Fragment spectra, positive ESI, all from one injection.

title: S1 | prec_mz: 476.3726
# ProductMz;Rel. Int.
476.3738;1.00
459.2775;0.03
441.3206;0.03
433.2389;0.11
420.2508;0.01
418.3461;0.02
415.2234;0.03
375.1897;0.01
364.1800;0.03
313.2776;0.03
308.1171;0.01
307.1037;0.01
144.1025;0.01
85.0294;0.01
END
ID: Fragments with one fitting formula: 144.1025 C7H14NO2+, 85.0294 C4H5O2+. Retention time: 102 s.

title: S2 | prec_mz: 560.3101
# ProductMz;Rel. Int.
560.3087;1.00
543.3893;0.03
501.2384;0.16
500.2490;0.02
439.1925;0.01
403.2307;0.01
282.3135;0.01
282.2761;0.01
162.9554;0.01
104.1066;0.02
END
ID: Tentatively the lipid LPC 18:1 (C26H52NO7P, [M+K]+). A better scan would help confirm this. Estimated probability 0.68. Retention time: 102 s.
Peak assignments: 104.1066: C5H14NO+; 162.9554: C2H5KO4P+; 501.2384: C23H43KO7P+ (C3H9N lost); 560.3087: C26H52KNO7P+ precursor

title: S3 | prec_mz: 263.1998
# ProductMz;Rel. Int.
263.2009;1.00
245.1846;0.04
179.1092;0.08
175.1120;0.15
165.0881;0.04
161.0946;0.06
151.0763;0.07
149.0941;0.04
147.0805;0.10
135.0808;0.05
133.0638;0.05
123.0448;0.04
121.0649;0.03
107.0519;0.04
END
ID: Likely formula C17H26O2 ([M+H]+, ion C17H27O2+). A better scan would help confirm this. Estimated probability 0.90. Retention time: 106 s.
Peak assignments: 121.0649: C8H9O+; 123.0448: C7H7O2+; 135.0808: C9H11O+; 147.0805: C10H11O+; 151.0763: C9H11O2+; 175.1120: C12H15O+ (C5H12O lost); 263.2009: C17H27O2+ precursor

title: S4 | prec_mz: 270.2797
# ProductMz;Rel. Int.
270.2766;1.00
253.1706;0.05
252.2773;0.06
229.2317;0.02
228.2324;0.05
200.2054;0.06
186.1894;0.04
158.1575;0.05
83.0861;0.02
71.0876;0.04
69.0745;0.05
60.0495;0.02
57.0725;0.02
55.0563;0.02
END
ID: Neutral losses: C3H6 to 228.2324. Fragments with one fitting formula: 83.0861 C6H11+. Retention time: 106 s.

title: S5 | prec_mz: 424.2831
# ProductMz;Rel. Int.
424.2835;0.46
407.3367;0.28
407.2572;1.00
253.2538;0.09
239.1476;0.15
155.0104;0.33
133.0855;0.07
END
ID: Neutral losses: NH3 to 407.2572. Candidate ion formulas, none certain: C20H43NO6P+ (score 0.72, explains 76%). If C20H43NO6P+: fragments: 407.2572 C20H40O6P+, 253.2538 C17H33O+, 155.0104 C3H8O5P+, 133.0855 C6H13O3+. Retention time: 107 s.

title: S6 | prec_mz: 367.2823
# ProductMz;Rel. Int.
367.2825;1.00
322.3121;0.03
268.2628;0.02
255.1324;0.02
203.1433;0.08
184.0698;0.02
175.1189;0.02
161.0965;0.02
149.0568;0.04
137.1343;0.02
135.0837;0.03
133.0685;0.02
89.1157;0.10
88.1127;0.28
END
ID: Fragments with one fitting formula: 88.1127 C5H14N+. Retention time: 112 s.

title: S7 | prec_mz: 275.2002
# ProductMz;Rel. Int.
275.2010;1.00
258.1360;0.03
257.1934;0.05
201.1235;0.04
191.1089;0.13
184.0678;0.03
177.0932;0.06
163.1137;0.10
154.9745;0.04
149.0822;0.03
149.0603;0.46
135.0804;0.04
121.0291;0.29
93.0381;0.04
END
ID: Candidate ion formulas, none certain: C18H27O2+ (score 0.56, explains 30%). If C18H27O2+: fragment formulas: 149.0603 C9H9O2+, 135.0804 C9H11O+, 121.0291 C7H5O2+. Retention time: 114 s.

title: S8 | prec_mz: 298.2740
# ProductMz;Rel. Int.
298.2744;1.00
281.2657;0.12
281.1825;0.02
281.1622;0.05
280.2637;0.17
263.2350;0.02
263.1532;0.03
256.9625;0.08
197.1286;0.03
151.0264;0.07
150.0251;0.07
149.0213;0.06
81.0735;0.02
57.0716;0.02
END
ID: Composition C18H36NO2+; not identified further. Retention time: 114 s.

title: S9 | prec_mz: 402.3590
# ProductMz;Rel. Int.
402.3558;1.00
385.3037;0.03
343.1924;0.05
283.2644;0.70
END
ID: Ion formula probably C23H48NO4+. Estimated probability 0.51. Retention time: 115 s.
Peak assignments: 283.2644: C18H35O2+; 402.3558: C23H48NO4+ precursor

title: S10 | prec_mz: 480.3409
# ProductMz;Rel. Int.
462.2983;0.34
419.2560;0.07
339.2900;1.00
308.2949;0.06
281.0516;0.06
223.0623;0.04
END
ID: Ion formula probably C24H51NO6P+. Estimated probability 0.57. Retention time: 117 s.
Peak assignments: 308.2949: C20H38NO+; 339.2900: C21H39O3+

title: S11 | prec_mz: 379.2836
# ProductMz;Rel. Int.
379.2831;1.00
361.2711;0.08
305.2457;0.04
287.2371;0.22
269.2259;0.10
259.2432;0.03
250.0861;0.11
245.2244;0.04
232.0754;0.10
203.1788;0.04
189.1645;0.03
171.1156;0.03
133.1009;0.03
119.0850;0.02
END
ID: Tentatively the lipid MG 20:4 (C23H38O4, [M+H]+). Estimated probability 0.63. Retention time: 129 s.
Peak assignments: 119.0850: C9H11+; 133.1009: C10H13+; 189.1645: C14H21+; 203.1788: C15H23+; 259.2432: C19H31+; 269.2259: C20H29+; 287.2371: C20H31O+ (C3H8O3 lost); 379.2831: C23H39O4+ precursor

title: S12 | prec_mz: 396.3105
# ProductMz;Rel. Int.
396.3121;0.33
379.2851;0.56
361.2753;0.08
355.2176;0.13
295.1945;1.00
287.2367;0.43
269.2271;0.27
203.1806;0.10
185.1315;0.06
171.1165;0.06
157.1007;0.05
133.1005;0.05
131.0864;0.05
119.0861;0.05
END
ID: Composition C23H42NO4+; not identified further. Class: Glycerolipids. Estimated probability 1.00. Retention time: 135 s.
Peak assignments: 119.0861: C9H11+; 131.0864: C10H11+; 133.1005: C10H13+; 157.1007: C12H13+; 171.1165: C13H15+; 185.1315: C14H17+; 203.1806: C15H23+; 269.2271: C20H29+; 287.2367: C20H31O+; 361.2753: C23H37O3+ (H2O + NH3 lost); 379.2851: C23H39O4+ (NH3 lost); 396.3121: C23H42NO4+ precursor

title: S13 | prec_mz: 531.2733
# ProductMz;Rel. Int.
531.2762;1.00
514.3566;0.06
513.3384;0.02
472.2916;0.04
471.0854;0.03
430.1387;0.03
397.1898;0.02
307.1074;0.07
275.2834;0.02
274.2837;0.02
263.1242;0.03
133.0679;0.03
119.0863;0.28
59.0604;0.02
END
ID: Ion formula probably C33H39O6+. Another ion of the same compound would help confirm this. Estimated probability 0.80. Retention time: 136 s.
Peak assignments: 119.0863: C9H11+; 531.2762: C33H39O6+ precursor

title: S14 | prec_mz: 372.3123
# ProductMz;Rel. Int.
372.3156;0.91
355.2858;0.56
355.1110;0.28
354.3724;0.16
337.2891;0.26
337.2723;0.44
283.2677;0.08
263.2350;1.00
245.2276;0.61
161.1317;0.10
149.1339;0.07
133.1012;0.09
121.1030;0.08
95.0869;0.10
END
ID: Neutral losses: NH3 to 355.2858. Fragments with one fitting formula: 133.1012 C10H13+. Retention time: 138 s.

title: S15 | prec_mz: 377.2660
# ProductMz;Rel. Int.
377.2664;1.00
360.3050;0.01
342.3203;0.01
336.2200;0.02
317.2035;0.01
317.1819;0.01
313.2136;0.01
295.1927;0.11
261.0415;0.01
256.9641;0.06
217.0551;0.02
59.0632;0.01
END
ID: Composition C21H38NaO4+; not identified further. Another ion of the same compound would help confirm this. Retention time: 139 s.

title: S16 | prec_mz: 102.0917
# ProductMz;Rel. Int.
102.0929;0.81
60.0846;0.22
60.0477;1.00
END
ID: Ion formula probably C5H12NO+. Retention time: 139 s.

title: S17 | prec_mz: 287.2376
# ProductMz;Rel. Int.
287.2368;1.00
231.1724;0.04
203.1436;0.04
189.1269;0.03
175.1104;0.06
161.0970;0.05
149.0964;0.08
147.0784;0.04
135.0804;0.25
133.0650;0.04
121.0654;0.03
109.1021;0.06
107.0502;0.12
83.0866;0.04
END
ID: Likely formula C20H30O ([M+H]+, ion C20H31O+). Estimated probability 0.87. Retention time: 140 s.
Peak assignments: 83.0866: C6H11+; 107.0502: C7H7O+; 109.1021: C8H13+; 121.0654: C8H9O+; 133.0650: C9H9O+; 135.0804: C9H11O+; 149.0964: C10H13O+; 161.0970: C11H13O+; 189.1269: C13H17O+ (C7H14 lost); 203.1436: C14H19O+ (C6H12 lost); 287.2368: C20H31O+ precursor

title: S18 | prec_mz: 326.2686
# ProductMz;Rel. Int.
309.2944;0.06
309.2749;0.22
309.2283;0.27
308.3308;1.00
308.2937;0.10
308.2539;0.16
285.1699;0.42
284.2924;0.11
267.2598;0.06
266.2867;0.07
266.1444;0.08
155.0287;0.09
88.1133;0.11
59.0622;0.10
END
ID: Ion formula probably C19H36NO3+. Retention time: 140 s.

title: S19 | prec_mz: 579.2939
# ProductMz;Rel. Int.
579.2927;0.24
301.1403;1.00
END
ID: Composition C32H44NaO8+; not identified further. A better scan would help confirm this. Estimated probability 0.94. Retention time: 141 s.
Peak assignments: 301.1403: C16H22NaO4+; 579.2927: C32H44NaO8+ precursor

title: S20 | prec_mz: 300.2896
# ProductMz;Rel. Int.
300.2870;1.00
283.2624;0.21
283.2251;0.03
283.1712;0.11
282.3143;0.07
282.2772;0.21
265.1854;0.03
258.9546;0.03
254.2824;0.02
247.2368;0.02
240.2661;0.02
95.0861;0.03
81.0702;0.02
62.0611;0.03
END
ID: Neutral losses: NH3 to 283.2624. Fragments with one fitting formula: 95.0861 C7H11+, 81.0702 C6H9+, 62.0611 C2H8NO+. Retention time: 142 s.

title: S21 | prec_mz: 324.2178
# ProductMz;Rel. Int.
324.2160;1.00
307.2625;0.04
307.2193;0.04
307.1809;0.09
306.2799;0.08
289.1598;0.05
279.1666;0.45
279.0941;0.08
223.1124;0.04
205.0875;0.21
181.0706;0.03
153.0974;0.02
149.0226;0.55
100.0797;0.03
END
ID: Ion formula probably C18H30NO4+. A better scan would help confirm this. Retention time: 142 s.

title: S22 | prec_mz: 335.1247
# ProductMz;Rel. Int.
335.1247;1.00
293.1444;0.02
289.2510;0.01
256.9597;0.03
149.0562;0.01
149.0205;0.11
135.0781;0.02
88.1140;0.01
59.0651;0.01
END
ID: Ion formula probably C19H20NaO4+. A better scan would help confirm this. Estimated probability 0.70. Retention time: 143 s.
Peak assignments: 135.0781: C7H12NaO+; 149.0205: C6H6NaO3+; 335.1247: C19H20NaO4+ precursor

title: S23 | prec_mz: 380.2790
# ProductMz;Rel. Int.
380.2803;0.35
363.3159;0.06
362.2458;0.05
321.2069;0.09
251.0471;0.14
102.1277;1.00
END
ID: Candidate ion formulas, none certain: C22H38NO4+ (score 0.66, explains 56%). If C22H38NO4+: fragments: 321.2069 C19H29O4+, 102.1277 C6H16N+. Retention time: 143 s.

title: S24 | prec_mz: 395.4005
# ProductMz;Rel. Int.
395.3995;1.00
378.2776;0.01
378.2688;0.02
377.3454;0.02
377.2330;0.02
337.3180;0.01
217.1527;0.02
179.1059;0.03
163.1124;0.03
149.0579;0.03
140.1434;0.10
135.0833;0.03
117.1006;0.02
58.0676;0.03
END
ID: Ion formula probably C25H51N2O+. A better scan would help confirm this. Retention time: 144 s.

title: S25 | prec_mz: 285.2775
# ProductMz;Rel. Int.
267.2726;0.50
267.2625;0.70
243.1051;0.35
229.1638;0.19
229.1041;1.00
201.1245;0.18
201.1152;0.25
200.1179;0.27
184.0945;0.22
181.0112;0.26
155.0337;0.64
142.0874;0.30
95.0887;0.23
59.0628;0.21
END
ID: Ion formula probably C18H37O2+. A better scan would help confirm this. Retention time: 145 s.

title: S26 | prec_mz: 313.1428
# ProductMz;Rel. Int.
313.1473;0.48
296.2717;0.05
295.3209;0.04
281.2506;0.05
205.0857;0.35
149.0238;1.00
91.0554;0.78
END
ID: Ion formula probably C19H21O4+. The call may need more than this one scan. Estimated probability 0.64. Retention time: 145 s.
Peak assignments: 91.0554: C7H7+; 149.0238: C8H5O3+; 205.0857: C12H13O3+; 313.1473: C19H21O4+ precursor
Ranked candidates for C19H20O4 [M+H]+: Benzyl butyl phthalate, CCCCOC(=O)c1ccccc1C(=O)OCc1ccccc1: 0.48; not listed: 0.52

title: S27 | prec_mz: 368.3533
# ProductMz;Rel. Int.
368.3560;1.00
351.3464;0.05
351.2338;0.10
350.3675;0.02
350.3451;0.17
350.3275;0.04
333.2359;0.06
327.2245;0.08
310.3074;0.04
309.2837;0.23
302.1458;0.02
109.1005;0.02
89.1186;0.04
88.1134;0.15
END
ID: Unassigned. Retention time: 146 s.

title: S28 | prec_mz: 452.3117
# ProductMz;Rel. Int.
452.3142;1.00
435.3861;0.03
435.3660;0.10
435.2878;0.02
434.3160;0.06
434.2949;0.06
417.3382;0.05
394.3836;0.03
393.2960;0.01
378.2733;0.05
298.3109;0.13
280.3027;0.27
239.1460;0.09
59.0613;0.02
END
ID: Ion formula probably C22H47NO6P+. A better scan would help confirm this. Retention time: 146 s.

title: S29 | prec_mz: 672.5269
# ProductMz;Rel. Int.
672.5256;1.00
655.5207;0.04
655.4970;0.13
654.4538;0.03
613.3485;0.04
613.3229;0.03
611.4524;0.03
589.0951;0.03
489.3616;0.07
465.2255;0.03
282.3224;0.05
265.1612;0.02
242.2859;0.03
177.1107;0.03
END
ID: Ion formula probably C34H74NO11+. A better scan would help confirm this. Retention time: 146 s.

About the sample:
Species: Mus musculus
This injection: time: 24 weeks of age; material: sciatic nerve; strain: C57BL/6; treatment: high-fat diet, diet reversed to control
Data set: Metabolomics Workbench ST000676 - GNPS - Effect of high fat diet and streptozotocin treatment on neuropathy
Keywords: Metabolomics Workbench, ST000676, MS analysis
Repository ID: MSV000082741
